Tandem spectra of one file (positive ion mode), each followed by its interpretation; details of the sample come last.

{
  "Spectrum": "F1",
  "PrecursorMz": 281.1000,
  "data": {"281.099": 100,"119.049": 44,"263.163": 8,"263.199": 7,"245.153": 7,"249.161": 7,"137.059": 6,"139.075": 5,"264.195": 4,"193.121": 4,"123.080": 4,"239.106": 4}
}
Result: Best ion formula, uncertain: C14H17O6+. Observed at 6.6 min.
Annotated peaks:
- 119.049 = C8H7O+
- 123.080 = C8H11O+
- 137.059 = C8H9O2+
- 139.075 = C8H11O2+
- 193.121 = C12H17O2+ loss of C2O4
- 281.099 = C14H17O6+ (precursor)

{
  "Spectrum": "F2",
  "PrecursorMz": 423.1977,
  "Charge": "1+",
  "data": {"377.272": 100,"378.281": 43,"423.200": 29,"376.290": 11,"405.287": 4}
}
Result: Ion formula C20H32NaO8+; adduct and structure open. This ion alone may not settle the call. Some main peaks are unassigned, so the spectrum may be mixed. Observed at 7.2 min.

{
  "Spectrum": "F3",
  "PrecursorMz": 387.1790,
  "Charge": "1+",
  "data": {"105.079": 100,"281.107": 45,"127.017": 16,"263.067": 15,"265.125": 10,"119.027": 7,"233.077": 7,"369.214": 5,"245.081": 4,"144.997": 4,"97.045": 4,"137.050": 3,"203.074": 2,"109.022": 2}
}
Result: Best ion formula, uncertain: C22H27O6+. This scan alone may not settle the call. Some main peaks are unassigned, so the spectrum may be mixed. Observed at 6.3 min.

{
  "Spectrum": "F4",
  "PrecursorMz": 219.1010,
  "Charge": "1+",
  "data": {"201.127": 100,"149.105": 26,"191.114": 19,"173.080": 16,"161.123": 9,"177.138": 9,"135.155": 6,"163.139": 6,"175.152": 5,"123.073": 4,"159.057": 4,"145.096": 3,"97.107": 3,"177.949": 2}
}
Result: Ion formula C13H15O3+; adduct and structure open. This scan alone may not settle the call. Some main peaks are unassigned, so the spectrum may be mixed. Observed at 6.2 min.

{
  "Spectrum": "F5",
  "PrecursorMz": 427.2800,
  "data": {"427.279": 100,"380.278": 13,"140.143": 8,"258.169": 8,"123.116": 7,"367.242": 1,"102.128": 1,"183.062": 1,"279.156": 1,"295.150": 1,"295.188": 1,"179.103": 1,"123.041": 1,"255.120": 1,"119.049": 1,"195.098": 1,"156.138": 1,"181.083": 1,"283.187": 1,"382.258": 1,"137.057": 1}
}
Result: By mass alone: 140.143 C9H18N+, 123.116 C9H15+, 102.128 C6H16N+. Observed at 6.8 min.

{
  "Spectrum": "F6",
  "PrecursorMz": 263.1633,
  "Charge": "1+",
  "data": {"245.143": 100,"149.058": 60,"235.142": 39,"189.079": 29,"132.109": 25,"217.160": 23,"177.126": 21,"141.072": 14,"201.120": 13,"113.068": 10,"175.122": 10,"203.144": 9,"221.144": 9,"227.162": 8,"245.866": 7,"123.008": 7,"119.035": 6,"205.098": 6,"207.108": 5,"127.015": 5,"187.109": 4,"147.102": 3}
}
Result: Ion formula C16H23O3+; adduct and structure open. This scan alone may not settle the call. Some main peaks are unassigned, so the spectrum may be mixed. Observed at 6.9 min.

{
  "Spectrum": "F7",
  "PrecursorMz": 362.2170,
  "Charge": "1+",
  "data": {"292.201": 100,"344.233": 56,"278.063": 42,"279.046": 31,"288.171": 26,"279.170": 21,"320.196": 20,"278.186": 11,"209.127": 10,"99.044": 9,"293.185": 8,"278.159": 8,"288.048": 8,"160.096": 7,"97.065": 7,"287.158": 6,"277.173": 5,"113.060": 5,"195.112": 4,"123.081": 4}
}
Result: Best ion formula, uncertain: C17H32NO7+. This scan alone may not settle the call. Observed at 6.6 min.

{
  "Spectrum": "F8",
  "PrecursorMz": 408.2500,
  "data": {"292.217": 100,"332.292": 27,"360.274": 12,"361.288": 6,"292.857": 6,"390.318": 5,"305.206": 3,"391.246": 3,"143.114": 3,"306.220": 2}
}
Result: Candidate ion formulas, none certain: C19H39NO6P+ (score 0.14, explains 47%). Observed at 6.0 min.

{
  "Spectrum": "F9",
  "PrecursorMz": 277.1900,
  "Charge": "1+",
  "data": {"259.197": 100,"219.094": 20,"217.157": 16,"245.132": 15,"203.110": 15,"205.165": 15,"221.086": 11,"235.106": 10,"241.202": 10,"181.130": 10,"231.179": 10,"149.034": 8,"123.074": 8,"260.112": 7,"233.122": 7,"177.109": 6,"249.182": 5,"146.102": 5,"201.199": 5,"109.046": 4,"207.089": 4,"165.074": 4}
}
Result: Best ion formula, uncertain: C16H25N2O2+. This scan alone may not settle the call. Some main peaks are unassigned, so the spectrum may be mixed. Observed at 6.1 min.

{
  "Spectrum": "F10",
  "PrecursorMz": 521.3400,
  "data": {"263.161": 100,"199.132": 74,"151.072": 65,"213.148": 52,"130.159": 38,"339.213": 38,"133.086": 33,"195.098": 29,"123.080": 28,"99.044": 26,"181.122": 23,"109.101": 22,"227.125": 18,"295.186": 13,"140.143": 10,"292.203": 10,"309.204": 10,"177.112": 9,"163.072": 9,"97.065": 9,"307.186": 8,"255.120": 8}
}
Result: By mass alone: 140.143 C9H18N+, 130.159 C8H20N+, 109.101 C8H13+. Observed at 6.0 min.

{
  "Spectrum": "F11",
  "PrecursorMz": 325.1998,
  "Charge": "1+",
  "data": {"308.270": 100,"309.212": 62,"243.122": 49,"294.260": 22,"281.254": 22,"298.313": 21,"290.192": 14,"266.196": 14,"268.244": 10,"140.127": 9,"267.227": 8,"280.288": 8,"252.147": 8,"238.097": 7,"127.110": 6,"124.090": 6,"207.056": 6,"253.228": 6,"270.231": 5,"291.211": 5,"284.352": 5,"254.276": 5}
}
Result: Best ion formula, uncertain: C18H29O5+. This scan alone may not settle the call. Some main peaks are unassigned, so the spectrum may be mixed. Observed at 6.3 min.

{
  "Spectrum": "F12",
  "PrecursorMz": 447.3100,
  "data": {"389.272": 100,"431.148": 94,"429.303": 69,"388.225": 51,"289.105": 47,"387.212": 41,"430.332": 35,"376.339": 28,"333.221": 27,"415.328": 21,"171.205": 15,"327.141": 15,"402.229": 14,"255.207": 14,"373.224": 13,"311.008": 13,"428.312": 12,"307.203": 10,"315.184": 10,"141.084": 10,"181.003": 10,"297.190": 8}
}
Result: Best ion formula, uncertain: C27H43O5+. Some main peaks are unassigned, so the spectrum may be mixed. Observed at 6.4 min.

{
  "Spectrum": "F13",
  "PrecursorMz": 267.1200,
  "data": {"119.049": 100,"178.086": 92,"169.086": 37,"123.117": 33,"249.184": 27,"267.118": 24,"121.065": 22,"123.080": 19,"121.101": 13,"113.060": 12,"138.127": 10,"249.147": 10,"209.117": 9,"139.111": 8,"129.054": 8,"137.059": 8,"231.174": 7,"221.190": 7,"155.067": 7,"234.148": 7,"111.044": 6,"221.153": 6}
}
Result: Best ion formula, uncertain: C14H19O5+. Observed at 6.5 min.
Annotated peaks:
- 111.044 = C6H7O2+
- 113.060 = C6H9O2+
- 119.049 = C8H7O+
- 121.065 = C8H9O+
- 121.101 = C9H13+
- 123.080 = C8H11O+
- 123.117 = C9H15+
- 129.054 = C6H9O3+
- 137.059 = C8H9O2+
- 139.111 = C9H15O+
- 169.086 = C9H13O3+ loss of C5H6O2
- 209.117 = C12H17O3+ loss of C2H2O2

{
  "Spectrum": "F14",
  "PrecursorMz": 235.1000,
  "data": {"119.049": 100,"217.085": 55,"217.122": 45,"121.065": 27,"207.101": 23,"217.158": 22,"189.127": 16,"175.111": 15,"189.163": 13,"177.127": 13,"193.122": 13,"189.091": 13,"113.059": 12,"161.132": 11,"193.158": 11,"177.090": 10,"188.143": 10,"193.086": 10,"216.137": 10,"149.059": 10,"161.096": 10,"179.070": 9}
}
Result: No confident match or formula. Observed at 5.9 min.

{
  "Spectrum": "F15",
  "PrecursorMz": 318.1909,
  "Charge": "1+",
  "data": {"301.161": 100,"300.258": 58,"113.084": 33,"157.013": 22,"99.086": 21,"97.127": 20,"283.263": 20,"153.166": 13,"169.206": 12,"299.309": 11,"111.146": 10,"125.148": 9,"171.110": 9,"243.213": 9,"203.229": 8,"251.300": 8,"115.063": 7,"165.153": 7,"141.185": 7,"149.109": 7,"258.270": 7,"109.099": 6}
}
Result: Best ion formula, uncertain: C15H28NO6+. This scan alone may not settle the call. Observed at 6.7 min.

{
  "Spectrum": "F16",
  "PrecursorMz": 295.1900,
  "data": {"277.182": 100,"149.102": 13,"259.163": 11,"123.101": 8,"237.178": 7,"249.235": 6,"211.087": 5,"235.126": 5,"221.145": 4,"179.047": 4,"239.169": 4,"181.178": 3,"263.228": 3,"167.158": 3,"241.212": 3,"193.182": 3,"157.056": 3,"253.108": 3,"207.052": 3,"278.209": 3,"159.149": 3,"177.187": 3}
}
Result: Best ion formula, uncertain: C17H27O4+. Observed at 6.7 min.

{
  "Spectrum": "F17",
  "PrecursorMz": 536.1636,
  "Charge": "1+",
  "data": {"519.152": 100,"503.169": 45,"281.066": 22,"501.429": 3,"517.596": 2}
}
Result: Likely siloxane background ion. This scan alone may not settle the call. Observed at 6.5 min.

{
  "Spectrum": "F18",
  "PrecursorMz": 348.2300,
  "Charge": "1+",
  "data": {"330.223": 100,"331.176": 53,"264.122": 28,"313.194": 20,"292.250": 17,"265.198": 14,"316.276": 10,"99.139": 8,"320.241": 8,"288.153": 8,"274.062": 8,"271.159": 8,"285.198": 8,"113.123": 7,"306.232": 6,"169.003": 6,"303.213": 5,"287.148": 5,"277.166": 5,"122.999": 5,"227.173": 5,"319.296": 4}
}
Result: Best ion formula, uncertain: C24H30NO+. Observed at 6.2 min.

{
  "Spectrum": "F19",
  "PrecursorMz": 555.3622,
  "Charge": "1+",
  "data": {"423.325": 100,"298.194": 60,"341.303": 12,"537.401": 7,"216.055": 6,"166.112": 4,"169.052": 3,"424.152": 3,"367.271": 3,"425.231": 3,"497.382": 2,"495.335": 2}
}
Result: Best ion formula, uncertain: C29H51N2O8+. This scan alone may not settle the call. Observed at 7.0 min.

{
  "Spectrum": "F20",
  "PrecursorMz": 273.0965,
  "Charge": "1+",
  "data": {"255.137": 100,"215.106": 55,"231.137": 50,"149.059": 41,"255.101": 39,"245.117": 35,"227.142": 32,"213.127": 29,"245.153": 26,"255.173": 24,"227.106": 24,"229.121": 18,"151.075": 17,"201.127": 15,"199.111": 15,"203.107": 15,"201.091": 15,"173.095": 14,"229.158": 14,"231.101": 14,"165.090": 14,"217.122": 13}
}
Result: Unassigned. Observed at 7.1 min.

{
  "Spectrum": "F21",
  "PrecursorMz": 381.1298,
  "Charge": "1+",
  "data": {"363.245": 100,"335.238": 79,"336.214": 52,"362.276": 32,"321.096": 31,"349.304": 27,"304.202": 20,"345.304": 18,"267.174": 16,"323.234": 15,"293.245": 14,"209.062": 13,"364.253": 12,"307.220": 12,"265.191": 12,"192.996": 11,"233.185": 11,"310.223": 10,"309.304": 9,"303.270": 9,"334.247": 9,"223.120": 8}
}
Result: Best ion formula, uncertain: C20H22NaO6+. Some main peaks are unassigned, so the spectrum may be mixed. Observed at 5.9 min.

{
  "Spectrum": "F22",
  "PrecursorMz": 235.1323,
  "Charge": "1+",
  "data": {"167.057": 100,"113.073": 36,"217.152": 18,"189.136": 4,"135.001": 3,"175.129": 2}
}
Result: Ion formula C14H19O3+; adduct and structure open. This scan alone may not settle the call. Some main peaks are unassigned, so the spectrum may be mixed. Observed at 7.0 min.

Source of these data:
Organism or sample type: Homo sapiens
Acquired on: LTQ Orbitrap Velos
Preparation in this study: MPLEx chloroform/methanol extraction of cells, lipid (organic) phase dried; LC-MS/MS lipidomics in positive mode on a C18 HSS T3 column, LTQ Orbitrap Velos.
Material: primary lung fibroblasts
Treatment: icMERS-CoV infection
Method: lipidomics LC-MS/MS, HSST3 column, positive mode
Time: 48 h
Dataset: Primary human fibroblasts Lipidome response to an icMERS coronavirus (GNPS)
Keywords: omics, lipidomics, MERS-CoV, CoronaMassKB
